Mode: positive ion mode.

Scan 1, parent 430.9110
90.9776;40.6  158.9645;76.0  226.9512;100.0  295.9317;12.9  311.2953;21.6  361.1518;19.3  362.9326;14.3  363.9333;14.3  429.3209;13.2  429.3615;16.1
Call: Likely inorganic or metal-containing ion. Retention time: 9.6 min.

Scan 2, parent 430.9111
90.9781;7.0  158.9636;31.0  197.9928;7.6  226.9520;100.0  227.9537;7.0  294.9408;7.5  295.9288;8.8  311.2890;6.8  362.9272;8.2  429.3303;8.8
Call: Likely inorganic or metal-containing ion. Retention time: 9.6 min.

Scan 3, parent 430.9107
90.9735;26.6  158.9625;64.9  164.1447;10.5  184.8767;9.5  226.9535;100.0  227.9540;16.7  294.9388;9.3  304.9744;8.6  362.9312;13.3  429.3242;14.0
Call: Likely inorganic or metal-containing ion. Retention time: 9.6 min.

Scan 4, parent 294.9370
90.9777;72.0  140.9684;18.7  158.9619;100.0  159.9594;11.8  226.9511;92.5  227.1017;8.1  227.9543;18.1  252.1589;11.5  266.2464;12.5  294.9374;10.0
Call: Likely salt cluster ion: C4O4F6Na3+. Retention time: 9.6 min.

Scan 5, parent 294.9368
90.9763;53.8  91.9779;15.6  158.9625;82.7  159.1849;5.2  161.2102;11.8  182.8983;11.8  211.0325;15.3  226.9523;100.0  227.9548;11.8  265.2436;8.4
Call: Likely salt cluster ion: C4O4F6Na3+. Retention time: 9.6 min.

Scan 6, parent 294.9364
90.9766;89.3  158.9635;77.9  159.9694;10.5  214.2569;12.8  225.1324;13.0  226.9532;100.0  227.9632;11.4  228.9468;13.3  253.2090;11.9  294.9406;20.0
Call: Likely inorganic or metal-containing ion. Retention time: 9.7 min.

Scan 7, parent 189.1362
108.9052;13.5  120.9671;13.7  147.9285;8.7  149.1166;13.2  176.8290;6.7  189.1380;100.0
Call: Ion formula probably C12H17N2+. This scan alone may not settle the call. Retention time: 9.7 min.

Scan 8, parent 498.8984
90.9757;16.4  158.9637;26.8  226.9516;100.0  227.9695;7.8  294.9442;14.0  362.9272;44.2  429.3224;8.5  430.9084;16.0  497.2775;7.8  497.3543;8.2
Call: Likely inorganic or metal-containing ion. Retention time: 9.7 min.

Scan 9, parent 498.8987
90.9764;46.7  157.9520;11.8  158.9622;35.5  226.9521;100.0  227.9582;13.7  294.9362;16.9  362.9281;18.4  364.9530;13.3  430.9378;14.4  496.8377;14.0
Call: Likely inorganic or metal-containing ion. This scan alone may not settle the call. Retention time: 9.7 min.

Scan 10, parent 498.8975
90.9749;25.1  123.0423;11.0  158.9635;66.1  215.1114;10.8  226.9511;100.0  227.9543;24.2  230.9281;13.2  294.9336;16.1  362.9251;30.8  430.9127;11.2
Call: Likely inorganic or metal-containing ion. Retention time: 9.7 min.

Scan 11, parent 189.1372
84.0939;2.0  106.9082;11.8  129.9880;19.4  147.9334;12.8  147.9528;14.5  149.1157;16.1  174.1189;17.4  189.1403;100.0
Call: Ion formula probably C12H17N2+. This scan alone may not settle the call. Retention time: 9.7 min.

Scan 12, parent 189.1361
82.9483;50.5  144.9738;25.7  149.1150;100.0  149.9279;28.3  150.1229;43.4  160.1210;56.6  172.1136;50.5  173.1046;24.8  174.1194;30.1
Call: Ion formula probably C12H17N2+. This scan alone may not settle the call. Retention time: 9.8 min.

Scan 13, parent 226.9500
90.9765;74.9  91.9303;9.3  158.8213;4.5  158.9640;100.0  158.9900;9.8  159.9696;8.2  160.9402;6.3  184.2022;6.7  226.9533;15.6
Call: Likely salt cluster ion: C3HO4F3Na3+. This scan alone may not settle the call. Retention time: 9.8 min.

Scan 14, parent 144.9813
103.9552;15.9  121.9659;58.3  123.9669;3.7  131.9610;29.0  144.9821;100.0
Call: Likely inorganic or metal-containing ion. Retention time: 9.8 min.

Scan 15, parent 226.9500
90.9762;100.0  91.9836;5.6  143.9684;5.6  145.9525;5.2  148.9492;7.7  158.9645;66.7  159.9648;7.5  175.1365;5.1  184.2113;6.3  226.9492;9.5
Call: Likely salt cluster ion: C3HO4F3Na3+. Retention time: 9.8 min.

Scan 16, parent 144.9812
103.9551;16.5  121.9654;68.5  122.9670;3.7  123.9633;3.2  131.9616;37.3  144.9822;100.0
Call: Likely inorganic or metal-containing ion. Retention time: 9.8 min.

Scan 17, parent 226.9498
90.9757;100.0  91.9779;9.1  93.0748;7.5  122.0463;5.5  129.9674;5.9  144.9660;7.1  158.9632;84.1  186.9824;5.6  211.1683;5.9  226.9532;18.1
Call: Likely salt cluster ion: C3HO4F3Na3+. This scan alone may not settle the call. Retention time: 9.8 min.

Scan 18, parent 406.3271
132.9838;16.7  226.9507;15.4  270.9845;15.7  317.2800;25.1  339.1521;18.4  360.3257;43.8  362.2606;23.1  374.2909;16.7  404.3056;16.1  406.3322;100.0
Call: Ion formula probably C25H44NO3+. This scan alone may not settle the call. Retention time: 9.9 min.

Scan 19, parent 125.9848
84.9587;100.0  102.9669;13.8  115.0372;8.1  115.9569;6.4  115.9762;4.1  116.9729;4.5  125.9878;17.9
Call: Likely calcium adduct ion: CaC3H4NO2+. This scan alone may not settle the call. Retention time: 10.0 min.

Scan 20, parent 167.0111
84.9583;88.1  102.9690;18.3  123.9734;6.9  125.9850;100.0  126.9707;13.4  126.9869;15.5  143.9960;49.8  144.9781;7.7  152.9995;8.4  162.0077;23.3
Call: Likely calcium adduct ion: CaC5H7N2O2+. This scan alone may not settle the call. Retention time: 10.0 min.

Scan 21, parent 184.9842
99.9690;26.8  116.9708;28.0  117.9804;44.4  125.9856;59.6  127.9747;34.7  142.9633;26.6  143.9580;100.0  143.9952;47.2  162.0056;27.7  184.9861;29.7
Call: Likely inorganic or metal-containing ion. This scan alone may not settle the call. Retention time: 10.0 min.

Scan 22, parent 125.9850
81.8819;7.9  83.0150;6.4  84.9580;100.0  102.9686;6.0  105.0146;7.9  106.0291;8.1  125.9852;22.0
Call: Likely calcium adduct ion: CaC3H4NO2+. This scan alone may not settle the call. Retention time: 10.0 min.

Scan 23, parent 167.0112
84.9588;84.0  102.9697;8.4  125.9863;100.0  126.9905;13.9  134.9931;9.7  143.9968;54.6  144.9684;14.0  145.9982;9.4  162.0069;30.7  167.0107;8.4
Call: Likely calcium adduct ion: CaC3H8N2O2Na+. Retention time: 10.0 min.

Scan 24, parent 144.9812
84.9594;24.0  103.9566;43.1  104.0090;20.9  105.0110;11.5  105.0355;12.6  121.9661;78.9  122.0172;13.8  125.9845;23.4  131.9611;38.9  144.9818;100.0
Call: Ion formula probably C5H2N2NaS+. This scan alone may not settle the call. Some main peaks are unassigned, so the spectrum may be mixed. Retention time: 10.0 min.

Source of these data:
Organism: Homo sapiens
Acquired on: maXis
Sample: material: hand skin swab; extract: ethanol-water (1:1); time: 4 months after first collection (Time2); method: maXis Impact, ESI positive
Study: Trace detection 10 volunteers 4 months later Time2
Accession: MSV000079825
